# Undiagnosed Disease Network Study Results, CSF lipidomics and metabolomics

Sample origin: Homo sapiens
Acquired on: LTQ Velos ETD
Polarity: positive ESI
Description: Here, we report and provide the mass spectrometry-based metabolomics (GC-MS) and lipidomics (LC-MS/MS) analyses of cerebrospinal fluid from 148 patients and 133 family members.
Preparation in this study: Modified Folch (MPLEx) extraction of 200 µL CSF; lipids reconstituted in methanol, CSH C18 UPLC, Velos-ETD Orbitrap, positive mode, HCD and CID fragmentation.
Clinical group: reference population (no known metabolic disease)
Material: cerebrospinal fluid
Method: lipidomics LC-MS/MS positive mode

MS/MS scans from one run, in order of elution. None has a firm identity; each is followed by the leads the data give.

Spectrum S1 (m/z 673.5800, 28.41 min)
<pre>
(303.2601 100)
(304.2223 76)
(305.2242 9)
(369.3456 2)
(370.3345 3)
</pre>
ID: Composition C45H76NaO2+; not identified further. The selected precursor is its M+2 isotope peak.

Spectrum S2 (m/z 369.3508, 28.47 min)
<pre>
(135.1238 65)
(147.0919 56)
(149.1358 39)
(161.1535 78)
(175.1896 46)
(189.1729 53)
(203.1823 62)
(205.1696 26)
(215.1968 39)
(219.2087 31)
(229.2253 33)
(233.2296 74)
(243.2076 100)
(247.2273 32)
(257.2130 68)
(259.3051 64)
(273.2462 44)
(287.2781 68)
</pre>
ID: Tentative composition C27H45+. This scan alone may not settle the call. Much of the strong signal is not assigned to this ion.

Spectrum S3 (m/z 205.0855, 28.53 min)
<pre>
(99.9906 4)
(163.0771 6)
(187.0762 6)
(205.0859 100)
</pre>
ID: C12H13O3+; most likely C12H12O3 as [M+H]+. No structure assigned.
Annotated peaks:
  163.0771 C10H11O2+ loss of C2H2O
  187.0762 C12H11O2+ loss of H2O
  205.0859 precursor
Ranked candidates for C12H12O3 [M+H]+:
  3-[(4-hydroxyphenyl)methylidene]pentane-2,4-dione, CC(=O)C(=Cc1ccc(O)cc1)C(C)=O (0.10)
  3-[(2-hydroxyphenyl)methylidene]pentane-2,4-dione, CC(=O)C(=Cc1ccccc1O)C(C)=O (0.03)
  1-(4-methoxy-2-methyl-1-benzofuran-3-yl)ethanone, COc1cccc2oc(C)c(C(C)=O)c12 (0.03)
  something else (0.84)

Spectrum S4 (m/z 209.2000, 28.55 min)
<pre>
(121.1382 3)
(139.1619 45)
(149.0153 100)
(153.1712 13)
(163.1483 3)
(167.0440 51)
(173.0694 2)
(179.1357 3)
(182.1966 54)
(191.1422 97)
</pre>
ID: Composition C13H25N2+; not identified further. This scan alone may not settle the call. Much of the strong signal is not assigned to this ion.

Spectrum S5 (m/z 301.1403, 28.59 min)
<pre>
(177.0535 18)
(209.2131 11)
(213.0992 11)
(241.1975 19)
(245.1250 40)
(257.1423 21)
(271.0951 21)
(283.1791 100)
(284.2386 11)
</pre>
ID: Tentative composition C16H22NaO4+. This scan alone may not settle the call.

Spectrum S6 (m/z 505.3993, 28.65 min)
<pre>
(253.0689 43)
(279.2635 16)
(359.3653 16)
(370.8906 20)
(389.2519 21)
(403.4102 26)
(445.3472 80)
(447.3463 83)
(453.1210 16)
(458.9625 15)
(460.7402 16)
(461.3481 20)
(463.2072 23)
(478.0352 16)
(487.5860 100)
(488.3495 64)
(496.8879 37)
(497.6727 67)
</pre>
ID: Tentative composition C30H53N2O4+. This scan alone may not settle the call.

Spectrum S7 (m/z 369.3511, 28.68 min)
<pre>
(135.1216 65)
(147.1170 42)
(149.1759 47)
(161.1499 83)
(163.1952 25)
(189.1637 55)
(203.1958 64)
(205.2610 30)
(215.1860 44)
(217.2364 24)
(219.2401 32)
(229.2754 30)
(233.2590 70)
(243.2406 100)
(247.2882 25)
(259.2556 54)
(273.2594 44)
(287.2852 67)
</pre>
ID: Tentative composition C27H45+. This scan alone may not settle the call. Much of the strong signal is not assigned to this ion.

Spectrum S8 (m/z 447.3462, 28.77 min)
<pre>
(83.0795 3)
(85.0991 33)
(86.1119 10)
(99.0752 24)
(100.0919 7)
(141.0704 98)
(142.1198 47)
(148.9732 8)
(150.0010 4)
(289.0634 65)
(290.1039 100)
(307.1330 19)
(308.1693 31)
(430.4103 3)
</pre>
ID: Tentative composition C28H47O4+. This scan alone may not settle the call. Much of the strong signal is not assigned to this ion.

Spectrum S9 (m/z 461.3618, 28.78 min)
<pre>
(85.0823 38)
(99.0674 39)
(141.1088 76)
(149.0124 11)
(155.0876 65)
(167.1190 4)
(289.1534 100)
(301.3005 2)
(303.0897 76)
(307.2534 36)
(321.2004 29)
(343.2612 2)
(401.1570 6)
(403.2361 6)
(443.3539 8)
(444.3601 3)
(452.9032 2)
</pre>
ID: Tentative composition C29H49O4+. This ion alone may not settle the call. Much of the strong signal is not assigned to this ion.

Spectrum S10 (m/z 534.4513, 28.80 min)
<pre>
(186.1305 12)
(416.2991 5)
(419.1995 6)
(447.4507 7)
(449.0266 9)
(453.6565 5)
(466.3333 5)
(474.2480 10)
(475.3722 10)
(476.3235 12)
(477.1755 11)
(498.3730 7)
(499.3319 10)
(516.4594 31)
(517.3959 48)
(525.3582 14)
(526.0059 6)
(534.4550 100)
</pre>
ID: Tentative composition C33H60NO4+. This scan alone may not settle the call.

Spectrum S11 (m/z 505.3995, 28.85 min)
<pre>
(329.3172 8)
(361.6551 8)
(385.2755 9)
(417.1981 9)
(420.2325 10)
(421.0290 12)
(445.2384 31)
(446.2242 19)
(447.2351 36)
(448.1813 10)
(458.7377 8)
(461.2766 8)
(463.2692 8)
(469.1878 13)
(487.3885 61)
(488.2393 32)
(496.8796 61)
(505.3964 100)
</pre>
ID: Tentative composition C30H53N2O4+. This scan alone may not settle the call.

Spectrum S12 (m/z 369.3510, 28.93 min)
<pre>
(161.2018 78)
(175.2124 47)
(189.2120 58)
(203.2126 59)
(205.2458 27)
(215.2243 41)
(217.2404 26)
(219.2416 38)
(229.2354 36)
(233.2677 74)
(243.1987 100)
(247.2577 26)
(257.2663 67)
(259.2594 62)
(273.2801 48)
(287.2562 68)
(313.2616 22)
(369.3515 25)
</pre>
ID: Composition C27H45+; not identified further. This scan alone may not settle the call. Much of the strong signal is not assigned to this ion.

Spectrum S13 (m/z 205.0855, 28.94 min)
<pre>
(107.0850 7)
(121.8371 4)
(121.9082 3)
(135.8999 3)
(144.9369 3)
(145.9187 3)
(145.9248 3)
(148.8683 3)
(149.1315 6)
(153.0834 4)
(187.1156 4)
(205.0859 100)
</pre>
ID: Composition C12H13O3+; not identified further. This scan alone may not settle the call.

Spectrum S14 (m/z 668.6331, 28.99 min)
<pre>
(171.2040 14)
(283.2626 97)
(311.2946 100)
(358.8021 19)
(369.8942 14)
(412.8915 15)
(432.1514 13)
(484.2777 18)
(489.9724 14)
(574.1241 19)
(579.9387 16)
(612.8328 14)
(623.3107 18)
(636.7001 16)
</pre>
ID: Tentative composition C45H82NO2+. This scan alone may not settle the call.
Annotated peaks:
  283.2626 C18H35O2+
  311.2946 C20H39O2+

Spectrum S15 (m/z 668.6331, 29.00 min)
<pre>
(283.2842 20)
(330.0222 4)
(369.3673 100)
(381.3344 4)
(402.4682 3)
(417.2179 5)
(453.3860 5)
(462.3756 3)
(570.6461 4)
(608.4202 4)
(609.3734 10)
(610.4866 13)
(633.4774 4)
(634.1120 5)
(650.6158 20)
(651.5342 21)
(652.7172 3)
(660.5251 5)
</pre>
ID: Tentative composition C45H82NO2+. This scan alone may not settle the call.

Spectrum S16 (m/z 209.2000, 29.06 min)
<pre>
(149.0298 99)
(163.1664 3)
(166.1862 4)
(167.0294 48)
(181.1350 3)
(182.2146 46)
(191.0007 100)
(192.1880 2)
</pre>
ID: Composition C13H25N2+; not identified further. This scan alone may not settle the call. Much of the strong signal is not assigned to this ion.

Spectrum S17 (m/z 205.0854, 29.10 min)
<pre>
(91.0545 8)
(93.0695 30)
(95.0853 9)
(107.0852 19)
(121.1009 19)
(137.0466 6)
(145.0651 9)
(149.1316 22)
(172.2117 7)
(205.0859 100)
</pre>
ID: Tentative composition C12H13O3+.
Annotated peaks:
  91.0545 C7H7+ loss of C5H6O3
  93.0695 C7H9+ loss of C5H4O3
  107.0852 C8H11+ loss of C4H2O3
  121.1009 C9H13+ loss of C3O3
  145.0651 C10H9O+ loss of C2H4O2
  205.0859 precursor

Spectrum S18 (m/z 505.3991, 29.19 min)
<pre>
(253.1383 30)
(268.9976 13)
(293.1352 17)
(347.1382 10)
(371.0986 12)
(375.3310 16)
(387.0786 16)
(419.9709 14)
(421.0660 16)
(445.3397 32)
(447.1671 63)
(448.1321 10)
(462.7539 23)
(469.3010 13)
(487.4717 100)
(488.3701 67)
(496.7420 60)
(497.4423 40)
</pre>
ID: Tentative composition C30H53N2O4+. This scan alone may not settle the call.

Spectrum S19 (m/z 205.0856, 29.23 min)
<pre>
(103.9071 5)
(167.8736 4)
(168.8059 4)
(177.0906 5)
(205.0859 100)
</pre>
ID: Tentative composition C12H13O3+. This scan alone may not settle the call.

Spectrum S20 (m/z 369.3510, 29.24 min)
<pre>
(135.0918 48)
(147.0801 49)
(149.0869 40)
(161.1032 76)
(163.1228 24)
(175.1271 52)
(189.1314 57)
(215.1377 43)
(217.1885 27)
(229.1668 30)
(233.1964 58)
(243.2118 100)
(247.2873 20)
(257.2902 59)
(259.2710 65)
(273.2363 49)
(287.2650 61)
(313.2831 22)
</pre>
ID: Tentative composition C27H45+. This scan alone may not settle the call. Much of the strong signal is not assigned to this ion.

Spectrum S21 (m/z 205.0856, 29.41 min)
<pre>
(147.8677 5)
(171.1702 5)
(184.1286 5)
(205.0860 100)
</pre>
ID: Tentative composition C12H13O3+. This scan alone may not settle the call.

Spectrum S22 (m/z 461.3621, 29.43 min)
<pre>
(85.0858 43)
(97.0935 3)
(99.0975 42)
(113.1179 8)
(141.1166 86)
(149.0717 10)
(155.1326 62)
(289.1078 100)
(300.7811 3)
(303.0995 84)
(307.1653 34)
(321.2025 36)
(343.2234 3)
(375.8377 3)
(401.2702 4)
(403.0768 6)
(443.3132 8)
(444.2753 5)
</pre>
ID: Tentative composition C29H49O4+. This scan alone may not settle the call. Much of the strong signal is not assigned to this ion.

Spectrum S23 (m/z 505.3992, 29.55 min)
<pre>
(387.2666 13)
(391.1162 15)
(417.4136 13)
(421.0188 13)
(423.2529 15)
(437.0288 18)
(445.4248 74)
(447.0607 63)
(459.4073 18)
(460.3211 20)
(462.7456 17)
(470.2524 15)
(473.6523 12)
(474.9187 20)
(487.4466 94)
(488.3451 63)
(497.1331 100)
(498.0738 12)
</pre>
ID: Tentative composition C30H53N2O4+. This scan alone may not settle the call. Much of the strong signal is not assigned to this ion.

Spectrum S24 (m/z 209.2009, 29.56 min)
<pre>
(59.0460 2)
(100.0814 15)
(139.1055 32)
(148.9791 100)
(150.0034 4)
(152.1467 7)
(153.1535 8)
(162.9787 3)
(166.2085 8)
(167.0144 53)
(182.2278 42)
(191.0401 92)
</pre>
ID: Composition C13H25N2+; not identified further. This scan alone may not settle the call. Much of the strong signal is not assigned to this ion.

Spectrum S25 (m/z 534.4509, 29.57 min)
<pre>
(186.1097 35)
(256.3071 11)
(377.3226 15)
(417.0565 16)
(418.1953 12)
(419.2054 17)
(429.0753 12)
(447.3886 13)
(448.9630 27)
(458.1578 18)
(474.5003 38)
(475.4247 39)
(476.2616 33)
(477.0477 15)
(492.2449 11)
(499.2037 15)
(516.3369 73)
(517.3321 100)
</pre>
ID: Tentative composition C33H60NO4+. This scan alone may not settle the call. Much of the strong signal is not assigned to this ion.
